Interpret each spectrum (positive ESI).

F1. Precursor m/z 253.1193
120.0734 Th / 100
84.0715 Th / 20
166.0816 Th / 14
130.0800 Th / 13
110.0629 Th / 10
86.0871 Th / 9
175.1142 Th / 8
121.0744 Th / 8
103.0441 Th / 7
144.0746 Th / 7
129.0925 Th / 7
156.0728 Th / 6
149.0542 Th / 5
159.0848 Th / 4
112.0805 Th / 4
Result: Ion formula C12H17N2O4+; adduct and structure open. A better scan would help confirm this. Some main peaks are unassigned, so the spectrum may be mixed. Observed at 2.3 min.

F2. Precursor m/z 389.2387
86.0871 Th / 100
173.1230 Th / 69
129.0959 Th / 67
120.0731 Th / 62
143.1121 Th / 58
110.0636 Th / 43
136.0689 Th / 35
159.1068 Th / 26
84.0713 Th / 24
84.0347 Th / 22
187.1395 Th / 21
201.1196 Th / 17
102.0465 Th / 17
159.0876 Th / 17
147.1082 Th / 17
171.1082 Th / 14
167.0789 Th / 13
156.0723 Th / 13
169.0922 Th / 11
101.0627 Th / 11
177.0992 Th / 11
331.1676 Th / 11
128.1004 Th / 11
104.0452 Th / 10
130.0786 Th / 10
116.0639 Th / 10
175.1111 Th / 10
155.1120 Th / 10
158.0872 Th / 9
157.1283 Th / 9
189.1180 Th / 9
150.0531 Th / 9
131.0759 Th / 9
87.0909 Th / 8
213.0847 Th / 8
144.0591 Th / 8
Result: Tentative composition C17H33N4O6+. A better scan would help confirm this. Some main peaks are unassigned, so the spectrum may be mixed. Observed at 3.7 min.

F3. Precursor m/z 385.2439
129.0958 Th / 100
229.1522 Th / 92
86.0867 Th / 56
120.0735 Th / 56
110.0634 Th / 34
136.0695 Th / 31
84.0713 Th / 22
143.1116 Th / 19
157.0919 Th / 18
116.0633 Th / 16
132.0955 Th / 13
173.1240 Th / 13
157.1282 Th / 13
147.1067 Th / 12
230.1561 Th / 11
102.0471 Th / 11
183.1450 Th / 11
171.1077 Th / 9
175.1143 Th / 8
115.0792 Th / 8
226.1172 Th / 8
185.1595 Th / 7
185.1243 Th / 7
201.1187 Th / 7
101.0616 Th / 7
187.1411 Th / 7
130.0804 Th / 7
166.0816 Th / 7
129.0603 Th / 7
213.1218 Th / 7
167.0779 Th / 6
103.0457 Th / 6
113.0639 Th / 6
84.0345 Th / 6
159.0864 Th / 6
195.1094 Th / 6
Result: Tentative composition C18H33N4O5+. A better scan would help confirm this. Some main peaks are unassigned, so the spectrum may be mixed. Observed at 3.8 min.

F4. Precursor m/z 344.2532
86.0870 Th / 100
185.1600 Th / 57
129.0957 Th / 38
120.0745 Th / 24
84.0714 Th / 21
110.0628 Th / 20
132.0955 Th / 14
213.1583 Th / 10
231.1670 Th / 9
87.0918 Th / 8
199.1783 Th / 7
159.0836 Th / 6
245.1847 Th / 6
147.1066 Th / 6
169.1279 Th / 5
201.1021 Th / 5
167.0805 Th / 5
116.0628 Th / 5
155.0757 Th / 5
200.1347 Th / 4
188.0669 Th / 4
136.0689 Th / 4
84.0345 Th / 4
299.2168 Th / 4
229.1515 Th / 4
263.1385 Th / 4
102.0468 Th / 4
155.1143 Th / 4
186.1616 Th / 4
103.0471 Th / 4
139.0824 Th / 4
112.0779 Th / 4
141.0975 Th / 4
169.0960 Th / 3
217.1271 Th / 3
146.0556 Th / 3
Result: Tentative composition C17H34N3O4+. A better scan would help confirm this. Some main peaks are unassigned, so the spectrum may be mixed. Observed at 4.0 min.

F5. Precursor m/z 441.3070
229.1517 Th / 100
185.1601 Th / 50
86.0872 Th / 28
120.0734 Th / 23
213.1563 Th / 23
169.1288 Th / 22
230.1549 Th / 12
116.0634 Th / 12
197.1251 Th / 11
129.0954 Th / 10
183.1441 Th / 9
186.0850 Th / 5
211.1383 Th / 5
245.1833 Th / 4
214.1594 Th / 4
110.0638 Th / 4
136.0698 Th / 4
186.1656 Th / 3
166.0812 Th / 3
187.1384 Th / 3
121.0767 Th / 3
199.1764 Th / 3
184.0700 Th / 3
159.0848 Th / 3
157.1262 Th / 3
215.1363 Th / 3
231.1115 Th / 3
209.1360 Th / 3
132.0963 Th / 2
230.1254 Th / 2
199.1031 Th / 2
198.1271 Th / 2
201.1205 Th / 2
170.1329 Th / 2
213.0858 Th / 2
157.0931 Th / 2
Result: Ion formula C22H41N4O5+; adduct and structure open. A better scan would help confirm this. Some main peaks are unassigned, so the spectrum may be mixed. Observed at 4.1 min.

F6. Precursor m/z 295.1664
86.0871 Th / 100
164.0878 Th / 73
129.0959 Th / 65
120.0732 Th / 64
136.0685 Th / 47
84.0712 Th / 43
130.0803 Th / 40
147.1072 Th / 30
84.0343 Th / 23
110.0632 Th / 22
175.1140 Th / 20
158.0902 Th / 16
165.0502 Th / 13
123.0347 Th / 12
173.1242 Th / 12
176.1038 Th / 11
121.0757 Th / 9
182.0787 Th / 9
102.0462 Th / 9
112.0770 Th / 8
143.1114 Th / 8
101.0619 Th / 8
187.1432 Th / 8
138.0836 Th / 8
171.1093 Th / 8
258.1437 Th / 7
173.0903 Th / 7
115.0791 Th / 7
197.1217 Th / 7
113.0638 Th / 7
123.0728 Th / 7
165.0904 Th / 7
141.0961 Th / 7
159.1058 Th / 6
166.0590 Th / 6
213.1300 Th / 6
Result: Tentative composition C15H23N2O4+. A better scan would help confirm this. Some main peaks are unassigned, so the spectrum may be mixed. Observed at 3.1 min.

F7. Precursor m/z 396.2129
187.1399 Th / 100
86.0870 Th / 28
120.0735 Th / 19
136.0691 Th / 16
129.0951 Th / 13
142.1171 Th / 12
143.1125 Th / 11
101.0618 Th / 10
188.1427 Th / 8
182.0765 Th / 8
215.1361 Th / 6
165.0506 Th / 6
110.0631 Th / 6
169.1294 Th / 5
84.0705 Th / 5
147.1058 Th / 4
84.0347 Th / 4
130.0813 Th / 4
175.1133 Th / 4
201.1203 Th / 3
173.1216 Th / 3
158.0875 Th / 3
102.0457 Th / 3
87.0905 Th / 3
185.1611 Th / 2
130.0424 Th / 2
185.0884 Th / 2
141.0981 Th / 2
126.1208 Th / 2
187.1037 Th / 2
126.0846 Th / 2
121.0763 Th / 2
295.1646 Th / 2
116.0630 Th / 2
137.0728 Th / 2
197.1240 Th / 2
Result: Tentative composition C19H30N3O6+. Some main peaks are unassigned, so the spectrum may be mixed. Observed at 3.6 min.

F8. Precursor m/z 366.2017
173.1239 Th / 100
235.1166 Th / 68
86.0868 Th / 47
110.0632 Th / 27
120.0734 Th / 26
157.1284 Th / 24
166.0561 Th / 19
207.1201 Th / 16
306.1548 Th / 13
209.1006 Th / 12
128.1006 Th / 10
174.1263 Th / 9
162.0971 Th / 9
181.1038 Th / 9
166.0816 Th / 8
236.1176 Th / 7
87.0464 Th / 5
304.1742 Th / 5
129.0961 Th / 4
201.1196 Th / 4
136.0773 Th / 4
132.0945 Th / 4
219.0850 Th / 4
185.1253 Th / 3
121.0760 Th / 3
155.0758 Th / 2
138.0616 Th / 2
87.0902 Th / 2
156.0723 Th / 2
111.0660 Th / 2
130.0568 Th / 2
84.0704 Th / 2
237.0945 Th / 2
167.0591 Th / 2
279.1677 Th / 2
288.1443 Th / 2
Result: Tentative composition C18H28N3O5+. A better scan would help confirm this. Some main peaks are unassigned, so the spectrum may be mixed. Observed at 4.1 min.

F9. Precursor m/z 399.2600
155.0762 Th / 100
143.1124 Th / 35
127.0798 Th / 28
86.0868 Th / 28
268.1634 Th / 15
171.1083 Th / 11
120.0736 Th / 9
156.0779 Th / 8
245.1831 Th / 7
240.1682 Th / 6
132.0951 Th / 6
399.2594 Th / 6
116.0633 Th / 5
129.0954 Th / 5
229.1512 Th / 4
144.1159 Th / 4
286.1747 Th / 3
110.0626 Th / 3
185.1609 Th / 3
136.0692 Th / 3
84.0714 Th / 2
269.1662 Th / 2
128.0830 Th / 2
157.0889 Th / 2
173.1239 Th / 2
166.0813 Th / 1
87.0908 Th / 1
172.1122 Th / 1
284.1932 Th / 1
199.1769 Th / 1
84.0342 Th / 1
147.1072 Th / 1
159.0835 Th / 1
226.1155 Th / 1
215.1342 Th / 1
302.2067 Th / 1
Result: Ion formula C19H35N4O5+; adduct and structure open. A better scan would help confirm this. Observed at 4.0 min.

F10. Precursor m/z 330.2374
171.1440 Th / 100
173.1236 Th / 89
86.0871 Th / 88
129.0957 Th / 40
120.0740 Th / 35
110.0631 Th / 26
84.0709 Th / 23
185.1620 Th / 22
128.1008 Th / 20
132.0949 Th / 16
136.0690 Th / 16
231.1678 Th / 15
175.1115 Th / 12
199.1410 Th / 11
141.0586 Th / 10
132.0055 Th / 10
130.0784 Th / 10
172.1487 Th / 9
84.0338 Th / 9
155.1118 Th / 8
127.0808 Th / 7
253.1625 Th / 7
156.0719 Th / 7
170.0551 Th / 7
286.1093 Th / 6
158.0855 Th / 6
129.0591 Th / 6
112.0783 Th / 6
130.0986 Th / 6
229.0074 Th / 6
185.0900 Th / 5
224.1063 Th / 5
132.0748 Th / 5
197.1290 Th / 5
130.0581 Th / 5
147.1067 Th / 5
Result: Tentative composition C16H32N3O4+. A better scan would help confirm this. Some main peaks are unassigned, so the spectrum may be mixed. Observed at 3.8 min.

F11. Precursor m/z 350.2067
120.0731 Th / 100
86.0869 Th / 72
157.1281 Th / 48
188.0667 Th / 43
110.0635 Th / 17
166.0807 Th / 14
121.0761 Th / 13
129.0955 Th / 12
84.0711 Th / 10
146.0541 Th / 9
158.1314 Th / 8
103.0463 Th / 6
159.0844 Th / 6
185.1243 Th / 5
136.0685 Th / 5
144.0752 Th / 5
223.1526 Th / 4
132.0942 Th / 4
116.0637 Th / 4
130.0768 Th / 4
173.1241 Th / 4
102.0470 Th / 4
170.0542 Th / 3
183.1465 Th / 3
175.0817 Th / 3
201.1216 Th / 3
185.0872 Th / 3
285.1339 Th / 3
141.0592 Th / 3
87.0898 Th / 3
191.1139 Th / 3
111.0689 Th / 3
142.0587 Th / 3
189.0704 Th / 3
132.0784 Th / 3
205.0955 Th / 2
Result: Tentative composition C18H28N3O4+. A better scan would help confirm this. Some main peaks are unassigned, so the spectrum may be mixed. Observed at 4.1 min.

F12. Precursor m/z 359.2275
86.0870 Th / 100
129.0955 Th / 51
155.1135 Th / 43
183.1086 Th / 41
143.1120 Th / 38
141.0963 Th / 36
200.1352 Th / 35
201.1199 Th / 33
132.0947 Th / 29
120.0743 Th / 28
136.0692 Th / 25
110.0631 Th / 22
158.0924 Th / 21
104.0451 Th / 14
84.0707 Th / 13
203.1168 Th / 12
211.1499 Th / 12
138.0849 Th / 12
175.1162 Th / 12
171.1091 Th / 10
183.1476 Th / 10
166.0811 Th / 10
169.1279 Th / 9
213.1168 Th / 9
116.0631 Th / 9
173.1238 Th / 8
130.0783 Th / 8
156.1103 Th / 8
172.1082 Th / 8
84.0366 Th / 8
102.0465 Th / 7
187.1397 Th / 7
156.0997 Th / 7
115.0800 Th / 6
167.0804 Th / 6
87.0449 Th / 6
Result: Tentative composition C16H31N4O5+. A better scan would help confirm this. Some main peaks are unassigned, so the spectrum may be mixed. Observed at 3.9 min.

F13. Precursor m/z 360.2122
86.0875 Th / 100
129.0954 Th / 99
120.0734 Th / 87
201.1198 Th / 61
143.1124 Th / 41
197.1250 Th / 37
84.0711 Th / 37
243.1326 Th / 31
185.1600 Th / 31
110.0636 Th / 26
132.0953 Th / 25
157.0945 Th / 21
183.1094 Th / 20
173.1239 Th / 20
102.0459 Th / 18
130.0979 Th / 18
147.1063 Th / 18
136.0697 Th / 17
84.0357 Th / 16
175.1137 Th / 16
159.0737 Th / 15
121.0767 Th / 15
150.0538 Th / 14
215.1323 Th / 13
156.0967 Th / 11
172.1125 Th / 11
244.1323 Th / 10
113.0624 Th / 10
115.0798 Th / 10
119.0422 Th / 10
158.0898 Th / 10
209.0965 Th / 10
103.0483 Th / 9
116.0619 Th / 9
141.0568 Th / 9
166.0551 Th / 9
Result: Tentative composition C16H30N3O6+. A better scan would help confirm this. Some main peaks are unassigned, so the spectrum may be mixed. Observed at 3.7 min.

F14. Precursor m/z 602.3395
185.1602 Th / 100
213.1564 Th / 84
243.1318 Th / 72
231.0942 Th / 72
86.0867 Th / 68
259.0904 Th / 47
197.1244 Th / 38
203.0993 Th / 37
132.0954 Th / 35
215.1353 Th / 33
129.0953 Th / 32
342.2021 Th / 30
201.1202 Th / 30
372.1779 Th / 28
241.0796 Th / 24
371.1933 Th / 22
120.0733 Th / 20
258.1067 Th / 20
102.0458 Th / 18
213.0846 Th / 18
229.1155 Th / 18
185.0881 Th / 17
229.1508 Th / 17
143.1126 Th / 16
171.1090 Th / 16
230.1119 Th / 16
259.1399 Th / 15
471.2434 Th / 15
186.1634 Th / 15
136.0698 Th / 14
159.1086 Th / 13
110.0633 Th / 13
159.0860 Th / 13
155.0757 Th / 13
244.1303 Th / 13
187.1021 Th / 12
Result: Ion formula C27H48N5O10+; adduct and structure open. A better scan would help confirm this. Observed at 3.9 min.

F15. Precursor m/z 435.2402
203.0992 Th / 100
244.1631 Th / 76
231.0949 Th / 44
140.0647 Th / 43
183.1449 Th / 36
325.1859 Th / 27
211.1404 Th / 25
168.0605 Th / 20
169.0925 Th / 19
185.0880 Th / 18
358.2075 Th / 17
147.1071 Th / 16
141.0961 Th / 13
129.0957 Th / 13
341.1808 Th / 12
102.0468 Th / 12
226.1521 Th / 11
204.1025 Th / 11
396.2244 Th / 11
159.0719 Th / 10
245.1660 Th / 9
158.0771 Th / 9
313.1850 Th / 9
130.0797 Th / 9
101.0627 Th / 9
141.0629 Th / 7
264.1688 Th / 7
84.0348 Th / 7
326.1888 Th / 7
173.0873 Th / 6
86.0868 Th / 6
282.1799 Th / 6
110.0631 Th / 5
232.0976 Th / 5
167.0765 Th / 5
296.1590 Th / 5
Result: Probably not a sample metabolite as such: magnesium adduct ion, MgC15H38N3O8Na+. Observed at 3.3 min.

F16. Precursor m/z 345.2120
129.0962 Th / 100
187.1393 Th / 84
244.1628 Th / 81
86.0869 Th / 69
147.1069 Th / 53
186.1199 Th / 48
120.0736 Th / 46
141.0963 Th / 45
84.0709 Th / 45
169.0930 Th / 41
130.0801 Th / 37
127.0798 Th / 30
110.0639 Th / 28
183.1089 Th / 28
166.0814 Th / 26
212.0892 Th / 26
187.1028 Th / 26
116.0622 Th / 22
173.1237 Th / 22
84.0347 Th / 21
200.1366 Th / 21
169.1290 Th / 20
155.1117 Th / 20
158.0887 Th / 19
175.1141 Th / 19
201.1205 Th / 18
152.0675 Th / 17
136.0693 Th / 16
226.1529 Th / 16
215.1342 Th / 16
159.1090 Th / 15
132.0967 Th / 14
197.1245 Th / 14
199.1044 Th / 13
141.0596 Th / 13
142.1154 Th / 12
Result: Tentative composition C15H29N4O5+. A better scan would help confirm this. Some main peaks are unassigned, so the spectrum may be mixed. Observed at 3.5 min.

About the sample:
Organism or sample type: Kyphosus hawaiiensis
Acquired on: maXis
Preparation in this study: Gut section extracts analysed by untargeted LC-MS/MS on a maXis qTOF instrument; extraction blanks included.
Material: gut (foregut or midgut)
Setting: wild-caught
Treatment: wild diet
Project: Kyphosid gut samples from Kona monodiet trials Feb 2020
